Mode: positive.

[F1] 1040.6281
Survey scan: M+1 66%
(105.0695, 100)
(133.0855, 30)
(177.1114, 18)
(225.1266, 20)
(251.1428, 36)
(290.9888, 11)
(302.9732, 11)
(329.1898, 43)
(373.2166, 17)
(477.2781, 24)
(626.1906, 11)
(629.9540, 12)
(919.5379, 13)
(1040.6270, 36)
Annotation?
Low-mass fragments fit 133.0855 C6H13O3+, 105.0695 C8H9+. Commonly read as 133.0855 (polyethylene glycol unit), though other structures fit. No formula scored well. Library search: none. Observed at 2.1 min. Collision energy 35.

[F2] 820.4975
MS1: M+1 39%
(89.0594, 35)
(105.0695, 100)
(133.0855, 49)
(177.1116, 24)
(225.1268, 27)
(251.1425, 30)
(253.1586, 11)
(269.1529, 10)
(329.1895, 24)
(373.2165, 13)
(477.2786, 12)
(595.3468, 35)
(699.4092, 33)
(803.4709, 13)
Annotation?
Precursor loses NH3 to 803.4709. Low-mass fragments fit 133.0855 C6H13O3+, 105.0695 C8H9+, 89.0594 C4H9O2+. Commonly read as 133.0855 (polyethylene glycol unit), 89.0594 (polyethylene glycol unit), though other structures fit. No formula scored well. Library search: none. Observed at 2.1 min. Collision energy 35.

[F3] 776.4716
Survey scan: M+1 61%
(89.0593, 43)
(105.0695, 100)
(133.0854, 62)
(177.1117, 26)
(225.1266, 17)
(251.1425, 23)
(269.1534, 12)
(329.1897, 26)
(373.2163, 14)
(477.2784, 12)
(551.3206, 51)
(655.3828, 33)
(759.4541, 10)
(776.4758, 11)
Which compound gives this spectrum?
Low-mass fragments fit 133.0854 C6H13O3+, 105.0695 C8H9+, 89.0593 C4H9O2+. Commonly read as 133.0854 (polyethylene glycol unit), 89.0593 (polyethylene glycol unit), though other structures fit. No formula scored well. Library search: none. Observed at 2.1 min. Collision energy 35.

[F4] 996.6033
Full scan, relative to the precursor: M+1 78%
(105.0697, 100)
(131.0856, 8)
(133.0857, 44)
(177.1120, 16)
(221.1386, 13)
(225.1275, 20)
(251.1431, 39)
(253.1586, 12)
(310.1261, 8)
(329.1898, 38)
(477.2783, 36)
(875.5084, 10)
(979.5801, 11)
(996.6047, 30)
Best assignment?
Low-mass fragments fit 133.0857 C6H13O3+, 131.0856 C10H11+, 105.0697 C8H9+. Commonly read as 133.0857 (polyethylene glycol unit), though other structures fit. No formula scored well. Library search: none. Observed at 2.1 min. Collision energy 35.

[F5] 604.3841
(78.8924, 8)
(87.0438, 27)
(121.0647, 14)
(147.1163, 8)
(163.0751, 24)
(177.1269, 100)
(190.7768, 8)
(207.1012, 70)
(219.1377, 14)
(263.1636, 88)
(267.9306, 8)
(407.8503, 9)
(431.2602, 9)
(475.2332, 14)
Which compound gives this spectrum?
[M+NH4]+ of C34H50O8, probably Cc1cc(CCC(=O)OCCOCCOCCOC(=O)CCc2cc(C)c(O)c(C(C)(C)C)c2)cc(C(C)(C)C)c1O. Class: Benzene and substituted derivatives. Estimated probability 0.83. Observed at 2.1 min. Collision energy 35.
Structure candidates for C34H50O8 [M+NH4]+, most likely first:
- Cc1cc(CCC(=O)OCCOCCOCCOC(=O)CCc2cc(C)c(O)c(C(C)(C)C)c2)cc(C(C)(C)C)c1O: 83%
- not listed: 17%
Peak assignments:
- 263.1636: C16H23O3+ (*CCOC(=O)CCc1cc(C)c(O)c(C(C)(C)C)c1)
- 219.1377: C14H19O2+ (*C(=O)CCc1cc(C)c(O)c(C(C)(C)C)c1)
- 207.1012: C12H15O3+
- 177.1269: C12H17O+ (*Cc1cc(C)c(O)c(C(C)(C)C)c1)
- 163.0751: C10H11O2+
- 147.1163: C11H15+
- 121.0647: C8H9O+
- 87.0438: C4H7O2+

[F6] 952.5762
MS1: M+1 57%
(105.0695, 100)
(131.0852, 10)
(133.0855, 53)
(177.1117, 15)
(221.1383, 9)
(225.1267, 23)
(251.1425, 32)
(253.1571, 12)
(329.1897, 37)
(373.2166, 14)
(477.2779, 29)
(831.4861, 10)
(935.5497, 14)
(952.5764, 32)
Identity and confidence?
Precursor loses NH3 to 935.5497. Low-mass fragments fit 133.0855 C6H13O3+, 131.0852 C10H11+, 105.0695 C8H9+. Commonly read as 133.0855 (polyethylene glycol unit), though other structures fit. No formula scored well. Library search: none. Observed at 2.1 min. Collision energy 35.

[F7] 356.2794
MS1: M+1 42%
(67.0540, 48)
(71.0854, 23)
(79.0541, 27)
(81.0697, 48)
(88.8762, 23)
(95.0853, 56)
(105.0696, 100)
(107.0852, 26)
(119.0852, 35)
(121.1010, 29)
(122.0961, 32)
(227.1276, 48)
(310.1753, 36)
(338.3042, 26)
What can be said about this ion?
Best ion formula, uncertain: C20H38NO4+. Estimated probability 0.83. Observed at 2.1 min. Collision energy 35.
Peak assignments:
- 227.1276: C12H19O4+
- 122.0961: C8H12N+
- 121.1010: C9H13+
- 119.0852: C9H11+
- 107.0852: C8H11+
- 105.0696: C8H9+
- 95.0853: C7H11+
- 81.0697: C6H9+
- 79.0541: C6H7+
- 71.0854: C5H11+
- 67.0540: C5H7+

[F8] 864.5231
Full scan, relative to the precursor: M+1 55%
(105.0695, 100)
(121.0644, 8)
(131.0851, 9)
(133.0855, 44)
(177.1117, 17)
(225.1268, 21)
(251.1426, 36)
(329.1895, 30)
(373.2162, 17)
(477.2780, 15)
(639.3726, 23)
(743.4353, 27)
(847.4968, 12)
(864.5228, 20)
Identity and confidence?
Precursor loses NH3 to 847.4968. Low-mass fragments fit 133.0855 C6H13O3+, 131.0851 C10H11+, 121.0644 C8H9O+, 105.0695 C8H9+. Commonly read as 133.0855 (polyethylene glycol unit), though other structures fit. No formula scored well. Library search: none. Observed at 2.1 min. Collision energy 35.

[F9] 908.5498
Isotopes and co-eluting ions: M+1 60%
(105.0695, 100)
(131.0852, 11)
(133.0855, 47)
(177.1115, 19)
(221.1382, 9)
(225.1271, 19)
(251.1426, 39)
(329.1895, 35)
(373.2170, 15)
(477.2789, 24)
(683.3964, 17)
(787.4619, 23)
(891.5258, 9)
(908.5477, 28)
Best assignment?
Low-mass fragments fit 133.0855 C6H13O3+, 131.0852 C10H11+, 105.0695 C8H9+. Commonly read as 133.0855 (polyethylene glycol unit), though other structures fit. No formula scored well. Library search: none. Observed at 2.1 min. Collision energy 35.

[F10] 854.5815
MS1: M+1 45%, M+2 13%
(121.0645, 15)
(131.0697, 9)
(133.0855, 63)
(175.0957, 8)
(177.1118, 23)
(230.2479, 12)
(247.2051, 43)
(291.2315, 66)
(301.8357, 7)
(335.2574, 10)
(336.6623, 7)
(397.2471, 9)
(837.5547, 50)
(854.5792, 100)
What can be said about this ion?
[M+NH4]+ of C43H80O15; best candidate, uncertain: CCCCCCCCCc1ccc(OCCOCCOCCOCCOCCOCCOCCOCCOCCOCCOCCOCCOCCOCCO)cc1. Class: Phenol ethers. Estimated probability 0.60. Observed at 2.1 min. Collision energy 35.
Structure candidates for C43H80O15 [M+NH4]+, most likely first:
- CCCCCCCCCc1ccc(OCCOCCOCCOCCOCCOCCOCCOCCOCCOCCOCCOCCOCCOCCO)cc1: 60%
- CCC(C)CCC(CC)c1ccc(OCCOCCOCCOCCOCCOCCOCCOCCOCCOCCOCCOCCOCCOCCO)cc1: 3%
- not listed: 37%
Peak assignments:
- 854.5792: C43H84NO15+ precursor
- 837.5547: C43H81O15+
- 335.2574: C21H35O3+
- 291.2315: C19H31O2+
- 247.2051: C17H27O+
- 230.2479: C14H32NO+
- 177.1118: C8H17O4+
- 175.0957: C8H15O4+
- 133.0855: C6H13O3+
- 131.0697: C6H11O3+
- 121.0645: C8H9O+

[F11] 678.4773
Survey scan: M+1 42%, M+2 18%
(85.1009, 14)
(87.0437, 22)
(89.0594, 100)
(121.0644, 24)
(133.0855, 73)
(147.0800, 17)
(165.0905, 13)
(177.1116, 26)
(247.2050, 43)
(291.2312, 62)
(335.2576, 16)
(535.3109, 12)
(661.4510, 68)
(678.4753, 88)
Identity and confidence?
[M+NH4]+ of C35H64O11; a weak lead is CCCCCCCCCc1ccc(OCCOCCOCCOCCOCCOCCOCCOCCOCCOCCO)cc1 or something close to it. Estimated probability 0.52. Observed at 2.1 min. Collision energy 35.
Structure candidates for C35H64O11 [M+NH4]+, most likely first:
- CCCCCCCCCc1ccc(OCCOCCOCCOCCOCCOCCOCCOCCOCCOCCO)cc1: 18%
- CCCCCCC(C)(C)c1ccc(OCCOCCOCCOCCOCCOCCOCCOCCOCCOCCO)cc1: 14%
- CC(C)CC(C)CC(C)c1ccc(OCCOCCOCCOCCOCCOCCOCCOCCOCCOCCO)cc1: 6%
- not listed: 62%
Peak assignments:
- 678.4753: C35H68NO11+ precursor
- 661.4510: C35H65O11+
- 535.3109: C26H47O11+
- 335.2576: C21H35O3+
- 291.2312: C19H31O2+
- 247.2050: C17H27O+
- 177.1116: C8H17O4+
- 165.0905: C10H13O2+
- 147.0800: C10H11O+
- 133.0855: C6H13O3+
- 121.0644: C8H9O+
- 89.0594: C4H9O2+
- 87.0437: C4H7O2+
- 85.1009: C6H13+

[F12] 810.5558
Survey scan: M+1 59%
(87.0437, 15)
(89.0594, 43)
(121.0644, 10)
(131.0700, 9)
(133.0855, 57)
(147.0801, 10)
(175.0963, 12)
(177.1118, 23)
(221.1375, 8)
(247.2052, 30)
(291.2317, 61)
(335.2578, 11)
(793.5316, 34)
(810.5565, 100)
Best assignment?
[M+NH4]+ of C41H76O14; a weak lead is CCCCCCCCCc1ccc(OCCOCCOCCOCCOCCOCCOCCOCCOCCOCCOCCOCCOCCO)cc1 or something close to it. Estimated probability 0.52. Observed at 2.1 min. Collision energy 35.
Structure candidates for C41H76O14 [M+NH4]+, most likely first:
- CCCCCCCCCc1ccc(OCCOCCOCCOCCOCCOCCOCCOCCOCCOCCOCCOCCOCCO)cc1: 23%
- CCCCCCC(C)(C)c1ccc(OCCOCCOCCOCCOCCOCCOCCOCCOCCOCCOCCOCCOCCO)cc1: 5%
- CCC(C)CCC(CC)c1ccc(OCCOCCOCCOCCOCCOCCOCCOCCOCCOCCOCCOCCOCCO)cc1: 5%
- CCCCCC(C)(CC)c1ccc(OCCOCCOCCOCCOCCOCCOCCOCCOCCOCCOCCOCCOCCO)cc1: 3%
- not listed: 64%
Peak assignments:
- 810.5565: C41H80NO14+ precursor
- 335.2578: C21H35O3+
- 291.2317: C19H31O2+
- 247.2052: C17H27O+
- 221.1375: C10H21O5+
- 177.1118: C8H17O4+
- 175.0963: C8H15O4+
- 147.0801: C10H11O+
- 133.0855: C6H13O3+
- 131.0700: C6H11O3+
- 121.0644: C8H9O+
- 89.0594: C4H9O2+
- 87.0437: C4H7O2+

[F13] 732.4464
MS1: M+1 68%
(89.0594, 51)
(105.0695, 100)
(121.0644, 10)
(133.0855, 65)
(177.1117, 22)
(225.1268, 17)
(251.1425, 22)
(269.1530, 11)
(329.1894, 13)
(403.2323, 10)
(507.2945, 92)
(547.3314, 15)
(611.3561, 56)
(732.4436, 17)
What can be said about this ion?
Low-mass fragments fit 133.0855 C6H13O3+, 121.0644 C8H9O+, 105.0695 C8H9+, 89.0594 C4H9O2+. Commonly read as 133.0855 (polyethylene glycol unit), 89.0594 (polyethylene glycol unit), though other structures fit. No formula scored well. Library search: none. Observed at 2.1 min. Collision energy 35.

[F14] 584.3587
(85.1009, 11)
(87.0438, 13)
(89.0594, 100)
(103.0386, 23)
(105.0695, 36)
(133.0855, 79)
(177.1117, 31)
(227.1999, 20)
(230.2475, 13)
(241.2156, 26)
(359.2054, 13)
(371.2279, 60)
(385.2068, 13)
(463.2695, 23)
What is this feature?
Low-mass fragments fit 133.0855 C6H13O3+, 105.0695 C8H9+, 103.0386 C4H7O3+, 89.0594 C4H9O2+, 87.0438 C4H7O2+, 85.1009 C6H13+. Commonly read as 133.0855 (polyethylene glycol unit), 89.0594 (polyethylene glycol unit), though other structures fit. Candidate ion formulas, none certain: C34H50NO7+ (score 0.22, explains 94%). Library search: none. The spectrum may be mixed. Observed at 2.1 min. Collision energy 35.

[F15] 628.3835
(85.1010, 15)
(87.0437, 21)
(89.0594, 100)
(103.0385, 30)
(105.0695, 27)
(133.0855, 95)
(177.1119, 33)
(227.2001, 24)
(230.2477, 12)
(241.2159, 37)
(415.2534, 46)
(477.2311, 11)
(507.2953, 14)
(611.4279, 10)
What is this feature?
Best ion formula, uncertain: C36H54NO8+. This scan alone may not settle the call. Estimated probability 0.76. Observed at 2.1 min. Collision energy 35.
Peak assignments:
- 507.2953: C28H43O8+
- 415.2534: C21H37NO7+•
- 241.2159: C15H29O2+
- 230.2477: C14H32NO+
- 227.2001: C14H27O2+
- 105.0695: C8H9+
- 103.0385: C4H7O3+
- 87.0437: C4H7O2+
- 85.1010: C6H13+

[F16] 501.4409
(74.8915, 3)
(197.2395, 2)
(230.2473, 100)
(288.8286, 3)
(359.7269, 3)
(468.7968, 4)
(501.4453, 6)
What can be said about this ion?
Candidate ion formulas, none certain: C32H57N2O2+ (score 0.56, explains 54%). The first would be C32H56N2O2 as [M+H]+. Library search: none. Observed at 2.1 min. Collision energy 35.

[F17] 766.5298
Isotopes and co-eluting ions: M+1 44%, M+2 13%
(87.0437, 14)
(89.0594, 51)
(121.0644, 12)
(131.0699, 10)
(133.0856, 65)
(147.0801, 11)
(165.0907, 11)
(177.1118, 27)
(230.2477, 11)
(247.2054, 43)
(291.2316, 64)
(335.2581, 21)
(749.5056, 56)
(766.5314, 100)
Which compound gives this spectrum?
Best ion formula, uncertain: C39H76NO13+. Estimated probability 0.59. Observed at 2.1 min. Collision energy 35.
Structure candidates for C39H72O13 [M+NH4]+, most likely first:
- CCCCCCCCCc1ccc(OCCOCCOCCOCCOCCOCCOCCOCCOCCOCCOCCOCCO)cc1: 48%
- not listed: 52%
Peak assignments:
- 766.5314: C39H76NO13+ precursor
- 335.2581: C21H35O3+
- 291.2316: C19H31O2+
- 247.2054: C17H27O+
- 230.2477: C14H32NO+
- 177.1118: C8H17O4+
- 165.0907: C10H13O2+
- 147.0801: C10H11O+
- 133.0856: C6H13O3+
- 131.0699: C6H11O3+
- 121.0644: C8H9O+
- 89.0594: C4H9O2+
- 87.0437: C4H7O2+

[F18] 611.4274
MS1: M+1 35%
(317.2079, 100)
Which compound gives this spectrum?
Best ion formula, uncertain: C36H60NaO6+. Another ion of the same compound would help confirm this. Estimated probability 0.73. Observed at 2.1 min. Collision energy 35.
Peak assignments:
- 317.2079: C18H30NaO3+

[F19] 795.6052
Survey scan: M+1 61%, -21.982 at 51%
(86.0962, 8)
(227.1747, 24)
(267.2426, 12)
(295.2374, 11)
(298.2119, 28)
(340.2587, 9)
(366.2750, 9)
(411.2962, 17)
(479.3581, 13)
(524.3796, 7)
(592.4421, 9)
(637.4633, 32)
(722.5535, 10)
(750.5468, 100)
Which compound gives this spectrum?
Precursor loses C2H7N to 750.5468. Low-mass fragments fit 86.0962 C5H12N+. No formula scored well. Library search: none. Observed at 2.2 min. Collision energy 35.

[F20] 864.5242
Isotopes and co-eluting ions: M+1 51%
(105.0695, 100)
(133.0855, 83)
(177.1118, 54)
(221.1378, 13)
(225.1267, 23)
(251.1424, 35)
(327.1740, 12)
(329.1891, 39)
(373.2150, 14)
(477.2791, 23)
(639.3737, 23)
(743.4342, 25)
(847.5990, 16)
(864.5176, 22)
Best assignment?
Low-mass fragments fit 133.0855 C6H13O3+, 105.0695 C8H9+. Commonly read as 133.0855 (polyethylene glycol unit), though other structures fit. No formula scored well. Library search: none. Observed at 2.2 min. Collision energy 35.

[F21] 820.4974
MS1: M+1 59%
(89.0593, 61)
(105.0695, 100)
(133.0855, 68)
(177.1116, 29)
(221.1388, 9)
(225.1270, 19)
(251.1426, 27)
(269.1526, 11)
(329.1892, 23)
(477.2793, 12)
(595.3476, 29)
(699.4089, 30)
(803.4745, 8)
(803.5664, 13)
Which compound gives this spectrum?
Low-mass fragments fit 133.0855 C6H13O3+, 105.0695 C8H9+, 89.0593 C4H9O2+. Commonly read as 133.0855 (polyethylene glycol unit), 89.0593 (polyethylene glycol unit), though other structures fit. No formula scored well. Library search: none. Observed at 2.2 min. Collision energy 35.

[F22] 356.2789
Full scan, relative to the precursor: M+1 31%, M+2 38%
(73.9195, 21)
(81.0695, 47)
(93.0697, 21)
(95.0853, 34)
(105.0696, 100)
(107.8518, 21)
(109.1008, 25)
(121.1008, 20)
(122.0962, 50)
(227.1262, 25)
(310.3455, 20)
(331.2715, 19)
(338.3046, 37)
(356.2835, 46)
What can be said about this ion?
Best ion formula, uncertain: C20H38NO4+. Estimated probability 0.76. Observed at 2.2 min. Collision energy 35.
Peak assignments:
- 227.1262: C12H19O4+
- 122.0962: C8H12N+
- 121.1008: C9H13+
- 109.1008: C8H13+
- 105.0696: C8H9+
- 95.0853: C7H11+
- 93.0697: C7H9+
- 81.0695: C6H9+

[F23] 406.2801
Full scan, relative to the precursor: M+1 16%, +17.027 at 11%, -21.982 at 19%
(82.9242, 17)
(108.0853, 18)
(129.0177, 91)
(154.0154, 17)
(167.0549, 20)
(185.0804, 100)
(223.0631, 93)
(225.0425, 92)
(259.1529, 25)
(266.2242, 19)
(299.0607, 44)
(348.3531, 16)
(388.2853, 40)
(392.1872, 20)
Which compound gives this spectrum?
Reads as siloxane background ion. Estimated probability 0.95. Observed at 2.2 min. Collision energy 35.

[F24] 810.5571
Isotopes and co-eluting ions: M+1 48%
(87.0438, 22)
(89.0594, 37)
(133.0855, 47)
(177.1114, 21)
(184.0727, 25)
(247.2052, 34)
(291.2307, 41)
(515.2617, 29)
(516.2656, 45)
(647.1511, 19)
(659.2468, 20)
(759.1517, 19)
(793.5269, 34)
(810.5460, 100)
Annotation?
Low-mass fragments fit 133.0855 C6H13O3+, 89.0594 C4H9O2+, 87.0438 C4H7O2+. Commonly read as 133.0855 (polyethylene glycol unit), 89.0594 (polyethylene glycol unit), though other structures fit. No formula scored well. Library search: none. Observed at 2.2 min. Collision energy 35.

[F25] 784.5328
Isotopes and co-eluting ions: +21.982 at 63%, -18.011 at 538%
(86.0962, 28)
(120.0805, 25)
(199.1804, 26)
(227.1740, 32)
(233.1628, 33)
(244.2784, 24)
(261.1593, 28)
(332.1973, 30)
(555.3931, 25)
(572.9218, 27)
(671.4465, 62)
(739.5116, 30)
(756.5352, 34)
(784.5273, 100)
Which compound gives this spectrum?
Precursor loses CO to 756.5352, CH3NO to 739.5116. Low-mass fragments fit 120.0805 C8H10N+, 86.0962 C5H12N+. Commonly read as 120.0805 (phenylalanine immonium), 86.0962 (leucine or isoleucine immonium), though other structures fit. No formula scored well. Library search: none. Observed at 2.2 min. Collision energy 35.

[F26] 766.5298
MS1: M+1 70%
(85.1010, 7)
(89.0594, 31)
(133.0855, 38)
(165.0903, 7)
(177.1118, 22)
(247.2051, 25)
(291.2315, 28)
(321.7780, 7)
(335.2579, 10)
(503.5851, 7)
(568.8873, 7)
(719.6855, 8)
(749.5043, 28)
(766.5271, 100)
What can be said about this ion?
Best ion formula, uncertain: C39H76NO13+. Estimated probability 0.59. Observed at 2.2 min. Collision energy 35.
Structure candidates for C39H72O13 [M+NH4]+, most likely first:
- CCCCCCCCCc1ccc(OCCOCCOCCOCCOCCOCCOCCOCCOCCOCCOCCOCCO)cc1: 48%
- not listed: 52%
Peak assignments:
- 766.5271: C39H76NO13+ precursor
- 749.5043: C39H73O13+
- 335.2579: C21H35O3+
- 291.2315: C19H31O2+
- 247.2051: C17H27O+
- 177.1118: C8H17O4+
- 165.0903: C10H13O2+
- 133.0855: C6H13O3+
- 89.0594: C4H9O2+
- 85.1010: C6H13+

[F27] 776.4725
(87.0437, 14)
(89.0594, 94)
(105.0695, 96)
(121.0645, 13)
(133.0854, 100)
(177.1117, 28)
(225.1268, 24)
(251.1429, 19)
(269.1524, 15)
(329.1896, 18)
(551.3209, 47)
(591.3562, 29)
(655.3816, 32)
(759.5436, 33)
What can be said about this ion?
Low-mass fragments fit 133.0854 C6H13O3+, 121.0645 C8H9O+, 105.0695 C8H9+, 89.0594 C4H9O2+, 87.0437 C4H7O2+. Commonly read as 133.0854 (polyethylene glycol unit), 89.0594 (polyethylene glycol unit), though other structures fit. No formula scored well. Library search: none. The spectrum may be mixed. Observed at 2.2 min. Collision energy 35.

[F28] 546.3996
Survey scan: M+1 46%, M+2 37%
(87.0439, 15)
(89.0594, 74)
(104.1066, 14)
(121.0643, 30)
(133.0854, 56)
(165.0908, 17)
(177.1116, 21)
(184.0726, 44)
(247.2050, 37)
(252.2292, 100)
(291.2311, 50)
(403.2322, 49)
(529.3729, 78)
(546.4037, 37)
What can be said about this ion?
Precursor loses NH3 to 529.3729. Low-mass fragments fit 165.0908 C10H13O2+, 133.0854 C6H13O3+, 121.0643 C8H9O+, 104.1066 C5H14NO+, 89.0594 C4H9O2+, 87.0439 C4H7O2+. Commonly read as 133.0854 (polyethylene glycol unit), 89.0594 (polyethylene glycol unit), though other structures fit. No formula scored well. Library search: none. Observed at 2.2 min. Collision energy 35.

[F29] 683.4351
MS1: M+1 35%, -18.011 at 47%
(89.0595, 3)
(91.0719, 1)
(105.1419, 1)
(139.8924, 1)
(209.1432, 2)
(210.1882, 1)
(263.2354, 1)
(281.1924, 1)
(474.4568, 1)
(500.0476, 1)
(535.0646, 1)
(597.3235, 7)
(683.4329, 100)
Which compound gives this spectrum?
Best ion formula, uncertain: C35H64NaO11+. Another ion of the same compound would help confirm this. Observed at 2.2 min. Collision energy 35.

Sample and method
Mass spectrometer: Obitrap ID-X Tribrid
Study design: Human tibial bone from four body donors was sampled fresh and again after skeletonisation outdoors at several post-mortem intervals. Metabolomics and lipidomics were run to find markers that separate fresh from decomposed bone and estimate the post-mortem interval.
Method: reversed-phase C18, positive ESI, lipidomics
Run type: pooled QC
Sample: material: Bone
Study: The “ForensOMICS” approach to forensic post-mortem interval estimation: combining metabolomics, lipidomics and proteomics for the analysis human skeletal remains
